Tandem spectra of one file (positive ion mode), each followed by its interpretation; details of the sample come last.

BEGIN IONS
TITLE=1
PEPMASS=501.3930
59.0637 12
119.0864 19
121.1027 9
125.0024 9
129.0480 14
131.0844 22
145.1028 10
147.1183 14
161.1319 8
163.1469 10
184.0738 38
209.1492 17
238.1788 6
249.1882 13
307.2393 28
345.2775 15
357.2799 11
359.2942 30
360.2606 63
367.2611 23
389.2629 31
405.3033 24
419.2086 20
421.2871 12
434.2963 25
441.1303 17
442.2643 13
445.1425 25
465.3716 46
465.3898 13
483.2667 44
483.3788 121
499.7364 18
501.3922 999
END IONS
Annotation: Neutral losses: 2 H2O to 465.3716. Small ions: 161.1319 C12H17+, 131.0844 C10H11+. It comes off at 1.1 min.

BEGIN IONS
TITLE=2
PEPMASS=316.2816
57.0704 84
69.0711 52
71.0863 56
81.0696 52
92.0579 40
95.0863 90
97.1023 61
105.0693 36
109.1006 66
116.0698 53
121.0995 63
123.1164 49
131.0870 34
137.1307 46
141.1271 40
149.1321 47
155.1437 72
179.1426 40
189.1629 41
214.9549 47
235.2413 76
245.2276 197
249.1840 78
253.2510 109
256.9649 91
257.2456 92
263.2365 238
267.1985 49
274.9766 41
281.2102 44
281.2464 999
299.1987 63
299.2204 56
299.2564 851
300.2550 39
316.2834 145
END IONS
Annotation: Small ions: 116.0698 C5H10NO2+, 109.1006 C8H13+, 95.0863 C7H11+, 81.0696 C6H9+, 71.0863 C5H11+, 57.0704 C4H9+. It comes off at 1.1 min.

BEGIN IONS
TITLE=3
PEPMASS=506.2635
86.0945 15
104.1065 53 C5H14NO+
104.1237 9
149.0188 6
184.0719 27
447.1902 207 C19H37KO7P+
447.2348 8
488.3040 11
504.6505 13
504.7610 17
506.2614 999 precursor
END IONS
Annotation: Likely the lipid LPC 14:0 (C22H46NO7P, [M+K]+). Confidence 0.89. It comes off at 1.1 min.

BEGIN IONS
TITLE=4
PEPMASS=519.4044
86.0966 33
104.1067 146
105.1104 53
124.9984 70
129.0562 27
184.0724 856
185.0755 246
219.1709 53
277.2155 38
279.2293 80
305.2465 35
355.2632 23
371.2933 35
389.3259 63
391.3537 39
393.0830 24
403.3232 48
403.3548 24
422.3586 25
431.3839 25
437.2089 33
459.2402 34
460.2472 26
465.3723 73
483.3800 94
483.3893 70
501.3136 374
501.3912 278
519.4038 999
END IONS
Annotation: Neutral losses: H2O to 501.3912, 2 H2O to 483.3800. Small ions: 104.1067 C5H14NO+. It comes off at 1.1 min.

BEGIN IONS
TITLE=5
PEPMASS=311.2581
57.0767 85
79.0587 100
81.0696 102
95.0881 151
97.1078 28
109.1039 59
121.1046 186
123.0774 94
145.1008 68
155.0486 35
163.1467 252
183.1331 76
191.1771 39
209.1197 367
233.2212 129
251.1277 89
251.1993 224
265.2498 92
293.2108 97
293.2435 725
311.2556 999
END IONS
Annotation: Likely formula C19H34O3 ([M+H]+, ion C19H35O3+). It comes off at 1.2 min.

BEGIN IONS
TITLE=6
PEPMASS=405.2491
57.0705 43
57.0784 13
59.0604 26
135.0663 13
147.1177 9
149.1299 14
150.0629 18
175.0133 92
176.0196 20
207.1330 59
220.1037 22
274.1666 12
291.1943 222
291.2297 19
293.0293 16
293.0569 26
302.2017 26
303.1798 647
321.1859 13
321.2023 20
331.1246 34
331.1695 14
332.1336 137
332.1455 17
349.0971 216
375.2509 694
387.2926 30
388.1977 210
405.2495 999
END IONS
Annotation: Likely formula C21H32N4O4 ([M+H]+, ion C21H33N4O4+). It comes off at 1.3 min.

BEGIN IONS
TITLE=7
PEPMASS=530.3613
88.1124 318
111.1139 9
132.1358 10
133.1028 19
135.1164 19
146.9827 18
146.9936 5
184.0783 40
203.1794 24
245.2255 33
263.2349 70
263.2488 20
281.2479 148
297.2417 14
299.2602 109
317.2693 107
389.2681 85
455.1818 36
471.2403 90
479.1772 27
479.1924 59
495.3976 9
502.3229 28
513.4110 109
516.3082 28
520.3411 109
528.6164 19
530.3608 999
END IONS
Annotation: Small ions: 135.1164 C10H15+, 88.1124 C5H14N+. It comes off at 1.3 min.

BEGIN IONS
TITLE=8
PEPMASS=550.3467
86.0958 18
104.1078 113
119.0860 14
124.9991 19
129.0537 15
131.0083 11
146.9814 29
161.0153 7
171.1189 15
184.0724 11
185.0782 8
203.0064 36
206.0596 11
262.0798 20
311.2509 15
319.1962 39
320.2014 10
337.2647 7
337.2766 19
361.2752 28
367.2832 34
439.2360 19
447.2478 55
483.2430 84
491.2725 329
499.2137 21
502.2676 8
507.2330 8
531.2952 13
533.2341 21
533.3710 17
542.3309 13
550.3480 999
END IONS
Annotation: Neutral losses: C3H9N to 491.2725. Small ions: 86.0958 C5H12N+. It comes off at 1.3 min.

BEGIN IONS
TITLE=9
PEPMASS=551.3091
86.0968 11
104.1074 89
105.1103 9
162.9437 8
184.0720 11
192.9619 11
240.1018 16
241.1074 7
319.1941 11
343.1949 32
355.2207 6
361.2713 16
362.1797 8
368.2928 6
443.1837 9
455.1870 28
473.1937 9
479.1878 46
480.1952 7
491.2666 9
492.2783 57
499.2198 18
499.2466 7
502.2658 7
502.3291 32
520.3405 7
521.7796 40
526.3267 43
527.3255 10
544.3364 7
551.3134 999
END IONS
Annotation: Small ions: 104.1074 C5H14NO+, 86.0968 C5H12N+. It comes off at 1.3 min.

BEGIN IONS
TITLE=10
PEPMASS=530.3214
86.0968 6
88.1126 9
103.0384 8
104.1072 45 C5H14NO+
146.9808 33 C2H5NaO4P+
157.0474 5
203.1777 8
283.2630 9
313.2714 9
325.2723 29
389.2689 120 C24H37O4+
427.2212 9
459.2489 19 C21H41NaO7P+
471.2470 364 C22H41NaO7P+
479.1835 9
483.2476 30
518.3207 66
519.3233 8
520.3403 6
530.3206 999 precursor
END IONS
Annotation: Best ion formula, uncertain: C25H50NNaO7P+. Class: Glycerophospholipids. Confidence 0.65. It comes off at 1.5 min.

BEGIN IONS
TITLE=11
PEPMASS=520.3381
86.0972 16 C5H12N+
104.1076 86 C5H14NO+
124.9991 19 C2H6O4P+
146.9814 11
166.0627 6
184.0730 380 C5H15NO4P+
258.1095 10
314.2767 6
315.2795 11
337.2734 14
443.2545 7
460.2521 12
461.2539 45
502.3288 123 C26H49NO6P+
518.6689 14
520.3384 999 precursor
END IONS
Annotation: A weak lead: LPC 18:2, C26H50NO7P, [M+H]+. Confidence 0.57. It comes off at 1.5 min.

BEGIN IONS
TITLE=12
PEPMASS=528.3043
83.0853 34
86.0992 92
104.1075 223 C5H14NO+
125.0011 319
155.0079 28
163.0161 32
166.0644 96 C12H8N+
173.1362 24
184.0745 999 C12H10NO+
201.1109 152 C10H17O4+
240.0992 73 C8H19NO5P+
280.1447 25
283.2647 244
312.1239 44
313.2728 247 C19H37O3+
339.2924 105 C24H37N+•
356.2954 78 C24H38NO+
359.1786 28
387.2888 805 C25H39O3+
419.2534 46 C21H40O6P+
431.1855 51
468.2676 32
468.3027 24
469.2763 276
478.3337 162
485.2712 41
487.2988 25
493.3970 49
510.2976 385 C27H45NO6P+
511.3196 42
END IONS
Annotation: Best ion formula, uncertain: C27H47NO7P+. Confidence 0.47. It comes off at 1.6 min.

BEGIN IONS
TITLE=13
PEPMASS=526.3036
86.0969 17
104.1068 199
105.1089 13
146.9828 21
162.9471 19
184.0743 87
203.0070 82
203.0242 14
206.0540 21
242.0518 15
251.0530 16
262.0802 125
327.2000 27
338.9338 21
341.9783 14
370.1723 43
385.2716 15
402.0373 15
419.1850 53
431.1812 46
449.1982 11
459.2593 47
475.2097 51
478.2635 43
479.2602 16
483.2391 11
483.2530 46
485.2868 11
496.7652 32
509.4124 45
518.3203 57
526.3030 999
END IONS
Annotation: Small ions: 104.1068 C5H14NO+, 86.0969 C5H12N+. It comes off at 1.6 min.

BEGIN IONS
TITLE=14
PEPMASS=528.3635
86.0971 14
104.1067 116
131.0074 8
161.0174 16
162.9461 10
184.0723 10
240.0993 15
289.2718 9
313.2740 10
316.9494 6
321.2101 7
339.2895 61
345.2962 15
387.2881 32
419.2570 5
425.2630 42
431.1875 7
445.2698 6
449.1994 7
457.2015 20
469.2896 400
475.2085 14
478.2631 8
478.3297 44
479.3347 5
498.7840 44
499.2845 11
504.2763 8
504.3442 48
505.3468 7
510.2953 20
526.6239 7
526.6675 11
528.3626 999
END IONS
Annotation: Neutral losses: C3H9N to 469.2896. Small ions: 104.1067 C5H14NO+. It comes off at 1.8 min.

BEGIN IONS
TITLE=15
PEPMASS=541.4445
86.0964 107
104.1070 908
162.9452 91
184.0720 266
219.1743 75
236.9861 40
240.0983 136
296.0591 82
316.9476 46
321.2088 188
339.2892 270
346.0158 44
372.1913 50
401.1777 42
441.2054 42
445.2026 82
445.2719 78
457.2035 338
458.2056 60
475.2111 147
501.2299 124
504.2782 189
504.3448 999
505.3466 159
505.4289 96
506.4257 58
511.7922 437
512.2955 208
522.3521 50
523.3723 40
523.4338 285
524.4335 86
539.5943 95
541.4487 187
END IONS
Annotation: Neutral losses: H2O to 523.4338. Small ions: 104.1070 C5H14NO+, 86.0964 C5H12N+. It comes off at 1.8 min.

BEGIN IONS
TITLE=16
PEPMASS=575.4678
81.0699 7
95.0875 9
121.1003 11 C9H13+
125.0948 7
137.1319 7
139.1106 13 C9H15O+
167.1063 7
185.1174 19 C10H17O3+
187.1448 6
261.2591 6
269.2247 5
277.2136 9
279.2313 66 C18H31O2+
287.2434 6
291.2308 6
305.2487 9 C20H33O2+
333.2782 7
373.3489 16
389.3432 23
409.3491 7
411.3155 5
427.3600 9
431.3443 7
433.3350 6
443.3553 8
445.3326 6
445.3711 10
461.3636 14 C29H49O4+
463.3412 19 C28H47O5+
463.3780 6
473.3512 5
521.4343 18 C36H57O2+
539.4495 49
557.4583 215 C36H61O4+
573.6262 8
575.4683 999 precursor
END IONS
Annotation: Best ion formula, uncertain: C36H63O5+. Confidence 0.83. It comes off at 1.9 min.

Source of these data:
Sample: method: QTOF positive mode; run type: pooled QC
Project: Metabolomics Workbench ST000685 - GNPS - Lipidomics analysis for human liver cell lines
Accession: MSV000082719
